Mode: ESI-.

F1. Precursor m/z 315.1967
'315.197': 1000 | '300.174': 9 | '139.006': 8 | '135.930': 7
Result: Ion formula C20H27O3-; adduct and structure open. Collision energy 27.5.

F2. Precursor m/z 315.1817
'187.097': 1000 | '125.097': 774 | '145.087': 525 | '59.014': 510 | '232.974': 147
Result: Ion C16H27O6-, likely [M-H]- of C16H28O6; structure open. (p = 0.83). Collision energy 27.5.
Annotated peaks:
- 187.097 = C9H15O4- (C7H12O2 lost)
- 145.087 = C7H13O3- (C9H14O3 lost)
- 125.097 = C8H13O- (C8H14O5 lost)
- 59.014 = C2H3O2-
Ranked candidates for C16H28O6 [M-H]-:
- 10% 3-[2-(6-methoxyhexanoyloxy)ethyl]-6-oxoheptanoic acid, COCCCCCC(=O)OCCC(CCC(C)=O)CC(=O)O
- 90% not listed

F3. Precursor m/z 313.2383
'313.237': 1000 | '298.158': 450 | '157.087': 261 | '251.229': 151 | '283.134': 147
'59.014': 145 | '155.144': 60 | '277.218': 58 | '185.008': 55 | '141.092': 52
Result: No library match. No confident formula. Mass differences fit 2 H2O to 277.218. Fragments with one fitting formula: 157.087 C8H13O3-, 141.092 C8H13O2-, 59.014 C2H3O2-. Collision energy 27.5.

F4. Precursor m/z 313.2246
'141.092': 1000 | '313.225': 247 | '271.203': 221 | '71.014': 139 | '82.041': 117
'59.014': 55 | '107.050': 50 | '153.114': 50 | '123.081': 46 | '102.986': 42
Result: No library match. Candidate ion formulas, none certain: C15H29N4O3- (84% of fragment height). If right, neutral C15H30N4O3, [M-H]-. If C15H29N4O3-: fragments: 271.203 C14H27N2O3-, 153.114 C7H13N4-, 141.092 C8H13O2-, 123.081 C8H11O-, 107.050 C7H7O-, 82.041 C3H4N3-, 71.014 C3H3O2-, 59.014 C2H3O2-. Collision energy 27.5.

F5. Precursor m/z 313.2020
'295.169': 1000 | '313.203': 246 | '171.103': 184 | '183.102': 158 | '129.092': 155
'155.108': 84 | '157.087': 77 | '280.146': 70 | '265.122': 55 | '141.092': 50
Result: Tentative composition C17H29O5-. Some main peaks are unassigned, so the spectrum may be mixed. Collision energy 27.5.

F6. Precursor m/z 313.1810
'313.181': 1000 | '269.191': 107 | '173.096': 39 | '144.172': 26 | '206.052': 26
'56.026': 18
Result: Ion formula C20H25O3-; adduct and structure open. Collision energy 27.5.

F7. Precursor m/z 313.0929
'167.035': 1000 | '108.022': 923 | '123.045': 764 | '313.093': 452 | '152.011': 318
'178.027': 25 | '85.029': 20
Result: [M-H]- of C14H18O8; a weak lead is COc1cc(C(=O)O)ccc1OC1OC(C)C(O)C(O)C1O or something close to it. (p = 0.51). Collision energy 27.5.
Annotated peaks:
- 313.093 = C14H17O8- precursor
- 167.035 = C8H7O4- (C6H10O4 lost)
- 152.011 = C7H4O4-•
- 123.045 = C7H7O2- (C7H10O6 lost)
- 108.022 = C6H4O2-•

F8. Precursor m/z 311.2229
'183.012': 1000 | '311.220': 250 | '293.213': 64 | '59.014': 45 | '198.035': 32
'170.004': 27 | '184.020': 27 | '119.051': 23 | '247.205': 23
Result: Ion formula C18H31O4-; adduct and structure open. Collision energy 27.5.

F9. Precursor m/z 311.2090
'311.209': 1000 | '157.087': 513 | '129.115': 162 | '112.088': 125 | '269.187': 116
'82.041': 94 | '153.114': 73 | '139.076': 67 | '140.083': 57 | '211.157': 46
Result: Tentative composition C15H27N4O3-. (p = 0.70). Collision energy 27.5.
Annotated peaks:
- 311.209 = C15H27N4O3- precursor
- 269.187 = C14H25N2O3- (CH2N2 lost)
- 211.157 = C10H19N4O- (C5H8O2 lost)
- 157.087 = C8H13O3- (C7H14N4 lost)
- 153.114 = C7H13N4- (C8H14O3 lost)
- 140.083 = C6H10N3O- (C9H17NO2 lost)
- 139.076 = C8H11O2- (C7H16N4O lost)
- 129.115 = C5H13N4- (C10H14O3 lost)
- 112.088 = C5H10N3- (C10H17NO3 lost)
- 82.041 = C3H4N3-

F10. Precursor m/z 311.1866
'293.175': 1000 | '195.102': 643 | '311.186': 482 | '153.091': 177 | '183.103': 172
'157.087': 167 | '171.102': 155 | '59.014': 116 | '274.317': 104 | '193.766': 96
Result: Ion formula C17H27O5-; adduct and structure open. (p = 0.98). Collision energy 27.5.
Annotated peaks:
- 311.186 = C17H27O5- precursor
- 195.102 = C11H15O3- (C6H12O2 lost)
- 183.103 = C10H15O3- (C7H12O2 lost)
- 171.102 = C9H15O3- (C8H12O2 lost)
- 157.087 = C8H13O3- (C9H14O2 lost)
- 153.091 = C9H13O2- (C8H14O3 lost)
- 59.014 = C2H3O2-

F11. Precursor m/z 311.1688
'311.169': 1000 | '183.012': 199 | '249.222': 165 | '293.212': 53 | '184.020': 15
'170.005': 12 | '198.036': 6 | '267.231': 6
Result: Ion C17H27O3S-, likely [M-H]- of C17H28O3S; structure open. Collision energy 27.5.

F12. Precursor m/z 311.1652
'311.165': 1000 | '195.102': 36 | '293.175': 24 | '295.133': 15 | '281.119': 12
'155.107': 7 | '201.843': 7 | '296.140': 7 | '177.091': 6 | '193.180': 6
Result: Ion C20H23O3-, likely [M-H]- of C20H24O3; structure open. Collision energy 27.5.

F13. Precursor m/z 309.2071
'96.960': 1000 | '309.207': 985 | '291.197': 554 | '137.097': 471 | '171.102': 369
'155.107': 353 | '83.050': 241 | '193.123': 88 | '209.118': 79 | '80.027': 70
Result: Ion formula C18H29O4-; adduct and structure open. (p = 1.00). Collision energy 27.5.
Annotated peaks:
- 309.207 = C18H29O4- precursor
- 291.197 = C18H27O3- (H2O lost)
- 209.118 = C12H17O3- (C6H12O lost)
- 193.123 = C12H17O2- (C6H12O2 lost)
- 171.102 = C9H15O3- (C9H14O lost)
- 155.107 = C9H15O2- (C9H14O2 lost)
- 137.097 = C9H13O- (C9H16O3 lost)
- 83.050 = C5H7O-

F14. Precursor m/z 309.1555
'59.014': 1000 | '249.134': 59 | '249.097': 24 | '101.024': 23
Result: Ion C13H25O8-, likely [M+CH3COO]- of C11H22O6; structure open. (p = 0.85). Collision energy 27.5.
Annotated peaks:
- 59.014 = C2H3O2-

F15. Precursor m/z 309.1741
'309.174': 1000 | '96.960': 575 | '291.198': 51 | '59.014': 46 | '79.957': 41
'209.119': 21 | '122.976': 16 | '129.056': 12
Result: [M-H]- of C14H30O5S; probably C12-ae1s (tentative), CCCCCCCCCCCCOCCOS(=O)(=O)O or a near isomer. Class: Organic sulfuric acids and derivatives. (p = 0.80). Collision energy 27.5.
Annotated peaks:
- 309.174 = C14H29O5S- precursor
- 96.960 = HO4S-
- 59.014 = C2H3O2-
Ranked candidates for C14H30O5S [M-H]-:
- 80% C12-ae1s (tentative), CCCCCCCCCCCCOCCOS(=O)(=O)O
- 20% not listed

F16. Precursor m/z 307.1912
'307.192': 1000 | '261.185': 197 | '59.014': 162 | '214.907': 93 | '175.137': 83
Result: Ion formula C18H27O4-; adduct and structure open. Collision energy 27.5.

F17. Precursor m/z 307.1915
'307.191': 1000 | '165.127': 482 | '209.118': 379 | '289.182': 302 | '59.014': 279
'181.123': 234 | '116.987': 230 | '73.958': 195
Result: Ion formula C18H27O4-; adduct and structure open. (p = 0.96). Collision energy 27.5.
Annotated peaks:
- 307.191 = C18H27O4- precursor
- 289.182 = C18H25O3- (H2O lost)
- 209.118 = C12H17O3- (C6H10O lost)
- 181.123 = C11H17O2- (C7H10O2 lost)
- 59.014 = C2H3O2-

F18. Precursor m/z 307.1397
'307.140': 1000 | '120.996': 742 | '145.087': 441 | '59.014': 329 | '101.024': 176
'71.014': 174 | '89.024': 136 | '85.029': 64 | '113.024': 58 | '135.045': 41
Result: Ion C13H23O8-, likely [M-H]- of C13H24O8; structure open. Class: Fatty Acyls. (p = 0.92). Collision energy 27.5.
Annotated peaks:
- 307.140 = C13H23O8- precursor
- 145.087 = C7H13O3- (C6H10O5 lost)
- 135.045 = C8H7O2- (C5H16O6 lost)
- 113.024 = C5H5O3- (C8H18O5 lost)
- 101.024 = C4H5O3-
- 89.024 = C3H5O3-
- 85.029 = C4H5O2-
- 71.014 = C3H3O2-
- 59.014 = C2H3O2-

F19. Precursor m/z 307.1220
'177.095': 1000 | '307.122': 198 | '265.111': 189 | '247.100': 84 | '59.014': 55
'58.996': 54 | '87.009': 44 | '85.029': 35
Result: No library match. Candidate ion formulas, none certain: C13H23O6S- (85% of fragment height). If right, neutral C13H24O6S, [M-H]-. If C13H23O6S-: peaks explained: 265.111 C11H21O5S-, 177.095 C8H17O2S-, 87.009 C3H3O3-, 59.014 C2H3O2-, 58.996 C2H3S-. Mass differences fit C2H2O to 265.111. Collision energy 27.5.

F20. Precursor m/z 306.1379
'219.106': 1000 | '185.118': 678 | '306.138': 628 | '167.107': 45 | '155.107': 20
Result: Tentative composition C13H24NO5S-. (p = 0.58). Collision energy 27.5.
Annotated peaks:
- 306.138 = C13H24NO5S- precursor
- 219.106 = C10H19O3S- (C3H5NO2 lost)
- 185.118 = C10H17O3- (C3H7NO2S lost)
- 167.107 = C10H15O2- (C3H9NO3S lost)

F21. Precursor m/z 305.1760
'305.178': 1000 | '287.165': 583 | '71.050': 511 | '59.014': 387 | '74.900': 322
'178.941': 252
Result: Ion C18H25O4-, likely [M-H]- of C18H26O4; structure open. Collision energy 27.5.

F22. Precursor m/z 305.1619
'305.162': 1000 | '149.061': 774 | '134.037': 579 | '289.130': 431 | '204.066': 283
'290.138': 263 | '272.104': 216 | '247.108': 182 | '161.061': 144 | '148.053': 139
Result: [M-H]- of C15H22N4O3, probably Feruloyl agmatine, COc1cc(C=CC(=O)NCCCCNC(=N)N)ccc1O. Class: Cinnamic acids and derivatives. (p = 0.78). Collision energy 27.5.
Annotated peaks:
- 305.162 = C15H21N4O3- precursor
- 290.138 = C14H18N4O3-•
- 289.130 = C14H17N4O3- (CH4 lost)
- 247.108 = C13H15N2O3- (C2H6N2 lost)
- 204.066 = C11H10NO3- (*CNC(=O)C=Cc1ccc(O)c(OC)c1)
- 161.061 = C10H9O2- (C5H12N4O lost)
- 149.061 = C9H9O2- (*C=Cc1ccc(O)c(OC)c1)
- 134.037 = C8H6O2-•
Ranked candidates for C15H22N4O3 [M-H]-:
- 78% Feruloyl agmatine, COc1cc(C=CC(=O)NCCCCNC(=N)N)ccc1O
- 22% not listed

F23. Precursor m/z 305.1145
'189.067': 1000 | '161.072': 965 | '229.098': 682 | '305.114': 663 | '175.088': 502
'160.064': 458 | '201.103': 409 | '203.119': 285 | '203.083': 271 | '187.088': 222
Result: Ion C15H17N2O5-, likely [M-H]- of C15H18N2O5; structure open. (p = 0.73). Collision energy 27.5.
Annotated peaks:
- 305.114 = C15H17N2O5- precursor
- 229.098 = C13H13N2O2- (C2H4O3 lost)
- 203.119 = C12H15N2O- (C3H2O4 lost)
- 203.083 = C11H11N2O2- (C4H6O3 lost)
- 201.103 = C12H13N2O- (C3H4O4 lost)
- 189.067 = C10H9N2O2- (C5H8O3 lost)
- 187.088 = C11H11N2O- (C4H6O4 lost)
- 175.088 = C10H11N2O- (C5H6O4 lost)
- 161.072 = C9H9N2O- (C6H8O4 lost)
- 160.064 = C9H8N2O-•

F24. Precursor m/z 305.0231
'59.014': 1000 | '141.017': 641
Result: Likely salt cluster ion: C8H12O8Na3-. (p = 0.96). Collision energy 27.5.

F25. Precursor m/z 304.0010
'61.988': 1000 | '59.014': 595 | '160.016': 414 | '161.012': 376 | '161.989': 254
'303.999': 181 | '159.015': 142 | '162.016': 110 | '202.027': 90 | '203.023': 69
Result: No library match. No confident formula. Fragments with one fitting formula: 59.014 C2H3O2-. Collision energy 27.5.

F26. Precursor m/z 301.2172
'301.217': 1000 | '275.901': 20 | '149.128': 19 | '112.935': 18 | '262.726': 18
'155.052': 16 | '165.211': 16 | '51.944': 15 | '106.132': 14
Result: Tentative composition C20H29O2-. Collision energy 27.5.

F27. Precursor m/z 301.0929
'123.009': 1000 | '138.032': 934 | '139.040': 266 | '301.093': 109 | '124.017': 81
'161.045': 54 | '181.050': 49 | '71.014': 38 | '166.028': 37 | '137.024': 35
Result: [M-H]- of C13H18O8; a weak lead is Tachioside, COc1cc(OC2OC(CO)C(O)C(O)C2O)ccc1O or something close to it. Class: Organooxygen compounds. (p = 0.51). Collision energy 27.5.
Annotated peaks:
- 301.093 = C13H17O8- precursor
- 181.050 = C9H9O4- (C4H8O4 lost)
- 161.045 = C6H9O5- (C7H8O3 lost)
- 139.040 = C7H7O3- (C6H10O5 lost)
- 138.032 = C7H6O3-•
Ranked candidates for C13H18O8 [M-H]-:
- 18% Tachioside, COc1cc(OC2OC(CO)C(O)C(O)C2O)ccc1O
- 5% Methoxybenzenediol + O-Hex, COc1cc(O)ccc1OC1OC(CO)C(O)C(O)C1O
- 77% not listed

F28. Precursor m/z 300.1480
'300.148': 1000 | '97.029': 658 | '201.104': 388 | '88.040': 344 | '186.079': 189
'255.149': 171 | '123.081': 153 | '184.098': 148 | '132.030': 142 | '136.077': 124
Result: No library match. Candidate ion formulas, none certain: C14H23ClN3O2- (60% of fragment height). Fragments with one fitting formula: 97.029 C5H5O2-, 88.040 C3H6NO2-. Collision energy 27.5.

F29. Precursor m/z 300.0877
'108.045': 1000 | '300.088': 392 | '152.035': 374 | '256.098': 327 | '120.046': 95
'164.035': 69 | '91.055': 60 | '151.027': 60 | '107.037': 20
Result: [M-H]- of C16H15NO5; best candidate, uncertain: O=C(O)c1ccc(O)c(NC(Cc2ccccc2)C(=O)O)c1. Class: Carboxylic acids and derivatives. (p = 0.54). Collision energy 27.5.
Annotated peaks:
- 300.088 = C16H14NO5- precursor
- 256.098 = C15H14NO3- (CO2 lost)
- 164.035 = C8H6NO3- (C8H8O2 lost)
- 152.035 = C7H6NO3- (C9H8O2 lost)
- 120.046 = C7H6NO- (C9H8O4 lost)
- 108.045 = C6H6NO- (C10H8O4 lost)
- 91.055 = C7H7-
Ranked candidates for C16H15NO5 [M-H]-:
- 54% O=C(O)c1ccc(O)c(NC(Cc2ccccc2)C(=O)O)c1
- 46% not listed

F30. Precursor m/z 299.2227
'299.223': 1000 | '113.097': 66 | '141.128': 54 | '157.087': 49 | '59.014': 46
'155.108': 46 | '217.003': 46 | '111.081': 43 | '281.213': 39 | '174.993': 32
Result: Probably FA 17:1;O2, C17H32O4, as [M-H]-. (p = 0.76). Collision energy 27.5.
Annotated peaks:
- 299.223 = C17H31O4- precursor
- 281.213 = C17H29O3- (H2O lost)
- 157.087 = C8H13O3- (C9H18O lost)
- 155.108 = C9H15O2- (C8H16O2 lost)
- 141.128 = C9H17O- (C8H14O3 lost)
- 113.097 = C7H13O- (C10H18O3 lost)
- 111.081 = C7H11O- (C10H20O3 lost)
- 59.014 = C2H3O2-

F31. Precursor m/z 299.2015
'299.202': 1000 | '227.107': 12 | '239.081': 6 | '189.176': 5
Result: Tentative composition C20H27O2-. Collision energy 27.5.

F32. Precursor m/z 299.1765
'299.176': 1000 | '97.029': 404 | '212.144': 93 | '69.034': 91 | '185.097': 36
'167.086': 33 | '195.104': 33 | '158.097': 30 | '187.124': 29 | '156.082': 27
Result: Ion C18H23N2O2-, likely [M-H]- of C18H24N2O2; structure open. (p = 0.85). Collision energy 27.5.
Annotated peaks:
- 299.176 = C18H23N2O2- precursor
- 212.144 = C15H18N- (C3H5NO2 lost)
- 187.124 = C12H15N2- (C6H8O2 lost)
- 185.097 = C13H13O- (C5H10N2O lost)
- 167.086 = C13H11- (C5H12N2O2 lost)
- 158.097 = C11H12N- (C7H11NO2 lost)
- 156.082 = C11H10N- (C7H13NO2 lost)
- 97.029 = C5H5O2-
- 69.034 = C4H5O-

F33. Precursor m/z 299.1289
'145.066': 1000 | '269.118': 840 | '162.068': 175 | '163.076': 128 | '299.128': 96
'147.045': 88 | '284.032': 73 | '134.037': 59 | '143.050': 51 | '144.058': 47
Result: [M-H]- of C18H20O4, probably OCC1C(Cc2ccc(O)cc2)COC1c1ccc(O)cc1. (p = 0.73). Collision energy 27.5.
Annotated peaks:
- 299.128 = C18H19O4- precursor
- 269.118 = C17H17O3- (CH2O lost)
- 163.076 = C10H11O2- (C8H8O2 lost)
- 162.068 = C10H10O2-•
- 147.045 = C9H7O2- (C9H12O2 lost)
- 145.066 = C10H9O- (C8H10O3 lost)
- 143.050 = C10H7O- (C8H12O3 lost)
Ranked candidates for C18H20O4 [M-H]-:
- 73% OCC1C(Cc2ccc(O)cc2)COC1c1ccc(O)cc1
- 27% not listed

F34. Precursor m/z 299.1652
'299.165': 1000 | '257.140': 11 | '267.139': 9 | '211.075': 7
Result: Ion formula C19H23O3-; adduct and structure open. Collision energy 27.5.

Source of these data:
Study organism: Selaginella moellendorffii
Mass spectrometer: Q Exactive
Data set: Reference metabolome of Selaginella moellendorffii, several tissues, redundant spectra removed
